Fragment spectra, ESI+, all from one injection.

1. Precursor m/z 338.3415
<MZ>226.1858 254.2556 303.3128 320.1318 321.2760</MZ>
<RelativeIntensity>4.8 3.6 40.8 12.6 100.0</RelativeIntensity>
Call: Composition C22H44NO+; not identified further. This scan alone may not settle the call. Some main peaks are unassigned, so the spectrum may be mixed. RT 2.0 min.

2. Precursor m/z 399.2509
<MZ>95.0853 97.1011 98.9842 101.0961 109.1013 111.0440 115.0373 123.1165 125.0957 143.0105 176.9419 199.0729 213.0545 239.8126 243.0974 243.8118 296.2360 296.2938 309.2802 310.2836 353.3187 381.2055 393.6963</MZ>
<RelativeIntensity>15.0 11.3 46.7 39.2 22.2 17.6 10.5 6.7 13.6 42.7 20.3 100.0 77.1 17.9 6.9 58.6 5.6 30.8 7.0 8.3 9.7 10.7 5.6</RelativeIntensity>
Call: [M+H]+ of C18H39O7P; probably Tri(butoxyethyl)phosphate, CCCCOCCOP(=O)(OCCOCCCC)OCCOCCCC or a near isomer. Class: Organic phosphoric acids and derivatives. RT 0.8 min.
Possible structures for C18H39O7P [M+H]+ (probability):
  Tri(butoxyethyl)phosphate, CCCCOCCOP(=O)(OCCOCCCC)OCCOCCCC 0.43
  none of these 0.57
Assigned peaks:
  95.0853 C7H11+
  97.1011 C7H13+
  98.9842 H4O4P+
  101.0961 C6H13O+
  109.1013 C8H13+
  111.0440 C6H7O2+
  123.1165 C9H15+
  125.0957 C8H13O+
  143.0105 C2H8O5P+
  199.0729 C6H16O5P+

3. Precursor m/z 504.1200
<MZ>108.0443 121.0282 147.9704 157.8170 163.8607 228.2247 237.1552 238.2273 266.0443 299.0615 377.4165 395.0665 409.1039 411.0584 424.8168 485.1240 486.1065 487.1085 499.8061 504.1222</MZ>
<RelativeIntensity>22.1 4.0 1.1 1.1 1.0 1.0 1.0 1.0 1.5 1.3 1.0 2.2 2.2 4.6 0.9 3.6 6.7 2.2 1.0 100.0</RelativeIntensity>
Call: Small ions: 108.0443 C6H6NO+. RT 1.9 min.

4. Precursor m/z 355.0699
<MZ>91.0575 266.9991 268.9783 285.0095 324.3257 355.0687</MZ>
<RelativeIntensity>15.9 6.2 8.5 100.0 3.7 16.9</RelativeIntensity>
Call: Likely siloxane background ion. RT 2.2 min.

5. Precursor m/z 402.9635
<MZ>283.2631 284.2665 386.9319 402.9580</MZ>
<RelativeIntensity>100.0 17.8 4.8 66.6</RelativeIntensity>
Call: Likely inorganic or metal-containing ion. This scan alone may not settle the call. RT 0.9 min.

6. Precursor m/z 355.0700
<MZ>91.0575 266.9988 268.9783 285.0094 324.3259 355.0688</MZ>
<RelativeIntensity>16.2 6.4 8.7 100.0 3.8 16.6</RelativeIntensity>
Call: Likely siloxane background ion. RT 1.1 min.

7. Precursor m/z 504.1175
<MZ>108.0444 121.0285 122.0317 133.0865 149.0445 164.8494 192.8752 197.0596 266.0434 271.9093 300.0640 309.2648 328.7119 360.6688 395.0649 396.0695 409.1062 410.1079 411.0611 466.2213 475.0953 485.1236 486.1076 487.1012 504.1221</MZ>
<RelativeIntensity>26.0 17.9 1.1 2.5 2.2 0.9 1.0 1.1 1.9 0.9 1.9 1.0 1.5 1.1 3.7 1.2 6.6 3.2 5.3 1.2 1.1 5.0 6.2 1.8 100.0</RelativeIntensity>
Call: Mass differences fit H2O to 486.1076. Small ions: 133.0865 C6H13O3+, 108.0444 C6H6NO+. RT 0.8 min.

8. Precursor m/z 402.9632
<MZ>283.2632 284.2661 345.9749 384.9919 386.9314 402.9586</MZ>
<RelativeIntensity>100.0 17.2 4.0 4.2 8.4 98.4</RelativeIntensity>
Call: Likely inorganic or metal-containing ion. This scan alone may not settle the call. RT 1.9 min.

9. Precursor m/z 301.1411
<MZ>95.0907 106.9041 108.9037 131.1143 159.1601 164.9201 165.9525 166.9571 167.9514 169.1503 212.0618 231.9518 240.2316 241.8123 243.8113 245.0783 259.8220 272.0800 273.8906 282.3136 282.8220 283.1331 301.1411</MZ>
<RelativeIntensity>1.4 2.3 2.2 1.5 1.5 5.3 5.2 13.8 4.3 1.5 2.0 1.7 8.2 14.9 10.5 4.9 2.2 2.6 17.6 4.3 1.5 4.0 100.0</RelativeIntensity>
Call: Best ion formula, uncertain: C16H22NaO4+. RT 1.2 min.

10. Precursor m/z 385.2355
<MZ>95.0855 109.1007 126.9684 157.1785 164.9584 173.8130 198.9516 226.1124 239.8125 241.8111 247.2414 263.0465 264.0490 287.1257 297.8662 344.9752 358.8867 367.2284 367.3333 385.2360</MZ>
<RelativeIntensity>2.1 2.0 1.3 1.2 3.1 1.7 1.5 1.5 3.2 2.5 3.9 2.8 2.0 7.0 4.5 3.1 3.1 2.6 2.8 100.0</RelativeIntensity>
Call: Best ion formula, uncertain: C22H34NaO4+. Another ion of the same compound would help confirm this. RT 1.0 min.

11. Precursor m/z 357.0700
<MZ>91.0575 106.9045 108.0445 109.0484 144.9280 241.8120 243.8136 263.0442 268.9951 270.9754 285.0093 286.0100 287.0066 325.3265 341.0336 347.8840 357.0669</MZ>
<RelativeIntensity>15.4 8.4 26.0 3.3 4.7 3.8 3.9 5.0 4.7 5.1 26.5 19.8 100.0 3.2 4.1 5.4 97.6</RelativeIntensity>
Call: Ranked ion formulas (unconfirmed): C18H14FN2O3S+, score 0.27. Small ions: 108.0445 C6H6NO+. RT 1.0 min.

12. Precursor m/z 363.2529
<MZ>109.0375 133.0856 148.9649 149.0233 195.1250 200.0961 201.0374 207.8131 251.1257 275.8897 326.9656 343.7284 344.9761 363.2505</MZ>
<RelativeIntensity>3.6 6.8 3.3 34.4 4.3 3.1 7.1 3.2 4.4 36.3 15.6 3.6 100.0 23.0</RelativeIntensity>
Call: Best ion formula, uncertain: C22H35O4+. This scan alone may not settle the call. Some main peaks are unassigned, so the spectrum may be mixed. RT 1.5 min.

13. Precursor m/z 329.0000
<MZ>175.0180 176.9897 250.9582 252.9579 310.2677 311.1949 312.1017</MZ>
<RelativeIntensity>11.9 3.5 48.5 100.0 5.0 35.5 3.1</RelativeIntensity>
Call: Likely inorganic or metal-containing ion. This scan alone may not settle the call. RT 1.6 min.

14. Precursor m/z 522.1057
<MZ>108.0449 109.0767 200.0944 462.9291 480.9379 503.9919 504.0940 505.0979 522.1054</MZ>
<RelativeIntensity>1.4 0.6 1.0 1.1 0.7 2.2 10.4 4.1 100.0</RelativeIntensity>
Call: Small ions: 109.0767 C6H9N2+, 108.0449 C6H6NO+. RT 1.6 min.

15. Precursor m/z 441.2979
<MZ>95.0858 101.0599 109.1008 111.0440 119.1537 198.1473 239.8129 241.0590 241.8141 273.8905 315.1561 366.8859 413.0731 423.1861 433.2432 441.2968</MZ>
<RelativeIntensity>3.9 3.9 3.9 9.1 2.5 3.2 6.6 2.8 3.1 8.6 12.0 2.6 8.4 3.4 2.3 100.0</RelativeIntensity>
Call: Small ions: 111.0440 C6H7O2+, 109.1008 C8H13+, 101.0599 C5H9O2+, 95.0858 C7H11+. RT 1.4 min.

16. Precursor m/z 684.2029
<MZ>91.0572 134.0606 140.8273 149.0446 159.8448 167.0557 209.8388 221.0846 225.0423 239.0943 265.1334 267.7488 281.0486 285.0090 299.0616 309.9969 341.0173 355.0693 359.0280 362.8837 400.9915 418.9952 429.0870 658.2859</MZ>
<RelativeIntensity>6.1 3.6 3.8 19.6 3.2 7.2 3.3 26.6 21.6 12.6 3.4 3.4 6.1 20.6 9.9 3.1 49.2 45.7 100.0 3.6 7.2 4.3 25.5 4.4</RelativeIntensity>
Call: Likely siloxane background ion. RT 1.5 min.

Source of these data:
Organism or sample type: Homo sapiens
Acquired on: LTQ Orbitrap Velos
Preparation in this study: Lipids extracted from infected cells; LC-MS on LTQ Orbitrap Velos in positive ionization mode.
Dose: MOI 5
Material: cells
Treatment: icSARS-CoV delta ORF6 mutant infection
Time: 48 h post-infection
Method: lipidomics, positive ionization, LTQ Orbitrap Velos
Strain: 2B4
Project: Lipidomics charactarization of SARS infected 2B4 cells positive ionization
Keywords: proteomics
